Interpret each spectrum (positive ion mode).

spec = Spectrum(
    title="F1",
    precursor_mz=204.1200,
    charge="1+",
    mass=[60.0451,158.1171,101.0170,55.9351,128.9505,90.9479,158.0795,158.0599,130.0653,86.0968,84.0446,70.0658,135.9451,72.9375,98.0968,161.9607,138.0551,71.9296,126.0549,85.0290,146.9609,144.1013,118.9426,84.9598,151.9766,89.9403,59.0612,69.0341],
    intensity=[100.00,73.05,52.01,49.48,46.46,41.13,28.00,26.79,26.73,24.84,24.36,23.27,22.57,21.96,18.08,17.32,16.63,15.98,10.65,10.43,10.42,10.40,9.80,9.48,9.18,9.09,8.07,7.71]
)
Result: Likely inorganic or metal-containing ion. A better scan would help confirm this. Elutes at 0.5 min.

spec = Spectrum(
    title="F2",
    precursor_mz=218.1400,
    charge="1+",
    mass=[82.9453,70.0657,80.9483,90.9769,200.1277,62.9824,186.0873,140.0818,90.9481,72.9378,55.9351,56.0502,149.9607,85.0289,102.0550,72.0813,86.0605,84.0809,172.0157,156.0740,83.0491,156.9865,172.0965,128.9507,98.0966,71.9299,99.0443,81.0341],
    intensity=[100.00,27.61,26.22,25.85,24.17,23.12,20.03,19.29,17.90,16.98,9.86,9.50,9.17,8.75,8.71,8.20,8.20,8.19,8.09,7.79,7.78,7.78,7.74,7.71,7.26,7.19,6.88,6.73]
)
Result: Ion formula C10H20NO4+; adduct and structure open. A better scan would help confirm this. Much of the strong signal is not assigned to this ion. Elutes at 0.5 min.

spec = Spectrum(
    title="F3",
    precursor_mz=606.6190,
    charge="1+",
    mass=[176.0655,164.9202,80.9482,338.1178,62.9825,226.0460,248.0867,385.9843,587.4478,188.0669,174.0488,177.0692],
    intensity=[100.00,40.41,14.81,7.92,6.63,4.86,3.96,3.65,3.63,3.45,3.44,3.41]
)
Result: Likely inorganic or metal-containing ion. A better scan would help confirm this. Elutes at 0.5 min.

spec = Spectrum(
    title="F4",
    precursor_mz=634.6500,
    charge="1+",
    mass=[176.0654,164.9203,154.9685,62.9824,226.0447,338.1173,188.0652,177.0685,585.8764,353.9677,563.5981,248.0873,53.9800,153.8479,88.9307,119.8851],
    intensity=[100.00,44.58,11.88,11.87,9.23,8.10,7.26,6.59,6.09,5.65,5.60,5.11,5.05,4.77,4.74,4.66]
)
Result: Likely inorganic or metal-containing ion. A better scan would help confirm this. Elutes at 0.5 min.

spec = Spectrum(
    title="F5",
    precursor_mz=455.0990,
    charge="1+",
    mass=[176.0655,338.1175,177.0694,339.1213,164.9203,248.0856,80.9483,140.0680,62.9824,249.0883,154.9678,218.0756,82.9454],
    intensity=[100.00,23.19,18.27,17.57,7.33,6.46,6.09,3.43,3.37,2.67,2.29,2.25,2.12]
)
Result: Likely inorganic or metal-containing ion. A better scan would help confirm this. Elutes at 0.5 min.

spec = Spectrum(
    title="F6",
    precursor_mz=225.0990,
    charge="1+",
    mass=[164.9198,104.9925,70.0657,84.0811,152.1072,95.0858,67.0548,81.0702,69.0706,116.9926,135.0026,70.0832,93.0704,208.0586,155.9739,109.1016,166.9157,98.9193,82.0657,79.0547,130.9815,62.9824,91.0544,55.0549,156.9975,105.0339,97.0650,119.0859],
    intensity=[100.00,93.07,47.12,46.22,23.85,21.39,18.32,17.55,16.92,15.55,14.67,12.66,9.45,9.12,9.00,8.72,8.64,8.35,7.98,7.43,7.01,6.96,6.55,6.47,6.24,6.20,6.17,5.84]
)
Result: Likely inorganic or metal-containing ion. A better scan would help confirm this. Elutes at 0.5 min.

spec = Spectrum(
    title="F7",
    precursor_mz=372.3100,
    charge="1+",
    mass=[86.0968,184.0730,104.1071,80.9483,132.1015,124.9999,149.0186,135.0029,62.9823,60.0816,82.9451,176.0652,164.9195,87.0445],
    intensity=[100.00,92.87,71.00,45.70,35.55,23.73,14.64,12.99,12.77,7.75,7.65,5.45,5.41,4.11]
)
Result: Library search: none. No formula scored well. Small ions: 104.1071 C5H14NO+, 86.0968 C5H12N+, 60.0816 C3H10N+. Often a marker: 104.1071 (choline); isomers are possible. Elutes at 0.5 min.

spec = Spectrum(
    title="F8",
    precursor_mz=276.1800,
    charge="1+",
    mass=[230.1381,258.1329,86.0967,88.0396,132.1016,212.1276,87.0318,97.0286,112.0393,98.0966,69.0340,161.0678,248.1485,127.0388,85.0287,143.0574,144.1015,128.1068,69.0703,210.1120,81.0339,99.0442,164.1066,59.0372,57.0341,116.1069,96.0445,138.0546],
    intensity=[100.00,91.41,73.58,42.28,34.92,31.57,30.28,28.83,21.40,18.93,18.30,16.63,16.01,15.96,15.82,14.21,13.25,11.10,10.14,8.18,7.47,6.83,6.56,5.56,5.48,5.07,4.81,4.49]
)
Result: Likely inorganic or metal-containing ion. A better scan would help confirm this. Elutes at 0.5 min.

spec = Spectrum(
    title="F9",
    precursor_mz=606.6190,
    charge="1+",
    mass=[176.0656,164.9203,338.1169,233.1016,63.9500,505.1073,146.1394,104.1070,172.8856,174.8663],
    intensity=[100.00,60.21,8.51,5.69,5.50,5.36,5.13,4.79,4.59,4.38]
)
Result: Likely inorganic or metal-containing ion. A better scan would help confirm this. Elutes at 0.5 min.

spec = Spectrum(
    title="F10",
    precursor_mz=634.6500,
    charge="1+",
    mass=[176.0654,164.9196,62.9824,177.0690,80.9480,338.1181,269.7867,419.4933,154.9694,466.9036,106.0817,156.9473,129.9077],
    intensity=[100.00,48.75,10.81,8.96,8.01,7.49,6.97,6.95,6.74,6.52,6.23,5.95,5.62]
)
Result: Likely inorganic or metal-containing ion. A better scan would help confirm this. Elutes at 0.5 min.

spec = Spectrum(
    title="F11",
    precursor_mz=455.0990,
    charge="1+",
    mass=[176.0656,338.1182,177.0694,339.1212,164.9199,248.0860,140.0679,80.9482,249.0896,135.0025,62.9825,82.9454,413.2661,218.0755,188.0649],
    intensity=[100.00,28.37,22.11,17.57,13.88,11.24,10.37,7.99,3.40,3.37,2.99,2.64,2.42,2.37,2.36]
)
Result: Likely inorganic or metal-containing ion. A better scan would help confirm this. Elutes at 0.5 min.

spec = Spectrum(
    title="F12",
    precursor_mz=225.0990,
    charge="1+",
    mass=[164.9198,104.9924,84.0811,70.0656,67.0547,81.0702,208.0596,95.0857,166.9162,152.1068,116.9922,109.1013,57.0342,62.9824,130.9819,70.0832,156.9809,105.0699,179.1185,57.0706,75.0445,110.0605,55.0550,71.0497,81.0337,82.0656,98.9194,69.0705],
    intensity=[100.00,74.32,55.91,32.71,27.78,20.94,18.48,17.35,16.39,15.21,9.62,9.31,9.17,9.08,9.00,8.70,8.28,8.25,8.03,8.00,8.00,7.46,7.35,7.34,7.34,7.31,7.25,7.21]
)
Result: Likely inorganic or metal-containing ion. A better scan would help confirm this. Elutes at 0.5 min.

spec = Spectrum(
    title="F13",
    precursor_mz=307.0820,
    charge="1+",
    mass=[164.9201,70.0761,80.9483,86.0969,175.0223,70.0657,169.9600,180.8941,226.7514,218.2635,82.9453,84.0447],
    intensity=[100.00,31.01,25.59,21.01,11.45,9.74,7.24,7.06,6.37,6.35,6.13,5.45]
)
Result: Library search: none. No formula scored well. Small ions: 86.0969 C5H12N+, 84.0447 C4H6NO+, 70.0657 C4H8N+. Often a marker: 86.0969 (leucine or isoleucine immonium); isomers are possible. Elutes at 0.5 min.

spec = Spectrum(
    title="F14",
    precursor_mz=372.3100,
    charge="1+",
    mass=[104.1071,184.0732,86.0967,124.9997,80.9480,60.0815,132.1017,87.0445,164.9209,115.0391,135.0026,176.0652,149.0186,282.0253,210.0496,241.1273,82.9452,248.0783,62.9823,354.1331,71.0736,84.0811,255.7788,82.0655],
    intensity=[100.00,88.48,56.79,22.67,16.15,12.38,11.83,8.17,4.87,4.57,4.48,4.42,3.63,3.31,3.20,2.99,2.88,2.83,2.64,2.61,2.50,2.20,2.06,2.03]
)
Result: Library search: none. No formula scored well. Small ions: 104.1071 C5H14NO+, 87.0445 C4H7O2+, 86.0967 C5H12N+, 60.0815 C3H10N+. Often a marker: 104.1071 (choline); isomers are possible. Elutes at 0.5 min.

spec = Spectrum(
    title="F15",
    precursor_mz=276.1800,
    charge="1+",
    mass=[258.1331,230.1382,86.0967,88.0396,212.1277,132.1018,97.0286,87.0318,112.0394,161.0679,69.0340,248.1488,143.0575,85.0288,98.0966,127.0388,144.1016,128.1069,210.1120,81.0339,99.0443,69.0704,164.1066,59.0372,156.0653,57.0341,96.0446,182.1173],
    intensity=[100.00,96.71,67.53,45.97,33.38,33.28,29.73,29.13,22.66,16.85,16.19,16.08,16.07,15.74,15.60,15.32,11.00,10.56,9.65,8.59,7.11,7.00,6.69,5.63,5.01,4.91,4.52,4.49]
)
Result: Likely inorganic or metal-containing ion. A better scan would help confirm this. Elutes at 0.5 min.

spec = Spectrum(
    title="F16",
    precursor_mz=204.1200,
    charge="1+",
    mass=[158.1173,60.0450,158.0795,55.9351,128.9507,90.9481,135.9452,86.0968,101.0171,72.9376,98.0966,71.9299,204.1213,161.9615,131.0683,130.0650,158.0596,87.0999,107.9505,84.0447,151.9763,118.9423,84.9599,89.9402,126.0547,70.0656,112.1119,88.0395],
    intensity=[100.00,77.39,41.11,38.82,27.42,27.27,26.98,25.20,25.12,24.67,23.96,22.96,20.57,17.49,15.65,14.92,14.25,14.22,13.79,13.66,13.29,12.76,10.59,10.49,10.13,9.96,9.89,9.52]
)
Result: Likely inorganic or metal-containing ion. A better scan would help confirm this. Elutes at 0.5 min.

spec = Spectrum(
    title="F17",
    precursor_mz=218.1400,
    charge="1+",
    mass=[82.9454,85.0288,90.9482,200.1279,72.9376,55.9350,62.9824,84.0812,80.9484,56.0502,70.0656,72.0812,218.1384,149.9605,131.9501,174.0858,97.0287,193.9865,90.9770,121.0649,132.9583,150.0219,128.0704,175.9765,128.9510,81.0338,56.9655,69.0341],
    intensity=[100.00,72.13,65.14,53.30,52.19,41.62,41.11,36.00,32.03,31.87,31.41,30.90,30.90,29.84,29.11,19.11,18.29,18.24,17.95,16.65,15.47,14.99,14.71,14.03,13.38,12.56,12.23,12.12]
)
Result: Ion formula C10H20NO4+; adduct and structure open. A better scan would help confirm this. Elutes at 0.5 min.

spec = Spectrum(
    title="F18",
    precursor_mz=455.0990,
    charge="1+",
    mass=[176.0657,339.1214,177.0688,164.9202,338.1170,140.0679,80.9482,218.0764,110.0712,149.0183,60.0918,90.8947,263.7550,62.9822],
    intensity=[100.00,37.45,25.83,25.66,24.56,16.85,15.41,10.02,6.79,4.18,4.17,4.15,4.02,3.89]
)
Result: Likely inorganic or metal-containing ion. A better scan would help confirm this. Elutes at 0.6 min.

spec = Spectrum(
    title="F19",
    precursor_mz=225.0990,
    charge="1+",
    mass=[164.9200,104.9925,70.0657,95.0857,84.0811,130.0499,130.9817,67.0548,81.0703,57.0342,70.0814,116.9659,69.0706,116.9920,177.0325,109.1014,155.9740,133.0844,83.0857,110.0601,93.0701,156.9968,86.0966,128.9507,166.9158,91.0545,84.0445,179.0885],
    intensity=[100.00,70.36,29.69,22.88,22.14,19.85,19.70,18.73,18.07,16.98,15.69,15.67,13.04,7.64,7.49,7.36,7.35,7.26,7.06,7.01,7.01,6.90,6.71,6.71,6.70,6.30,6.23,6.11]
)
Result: Likely inorganic or metal-containing ion. A better scan would help confirm this. Elutes at 0.6 min.

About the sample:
Sample origin: Papio
MS platform: Q Exactive
Preparation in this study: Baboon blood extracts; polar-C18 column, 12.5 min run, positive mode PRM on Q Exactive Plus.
Material: blood
Method: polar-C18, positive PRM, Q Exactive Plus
Dataset: Massive UTEP BB Pos PRM 04192019
Repository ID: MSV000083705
